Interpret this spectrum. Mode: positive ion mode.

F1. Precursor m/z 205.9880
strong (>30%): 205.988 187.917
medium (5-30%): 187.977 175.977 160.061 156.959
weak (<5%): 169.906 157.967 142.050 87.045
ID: Likely inorganic or metal-containing ion. Estimated probability 0.80. Retention time: 0.4 min.

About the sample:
Organism or sample type: Mus musculus
Instrument: Q-Exactive
Study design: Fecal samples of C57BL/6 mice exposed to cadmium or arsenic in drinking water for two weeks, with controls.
Time: 2 weeks exposure
Strain: C57BL/6
Medium: drinking water
Method: nanoLC Q-Exactive positive DDA
Material: feces
Data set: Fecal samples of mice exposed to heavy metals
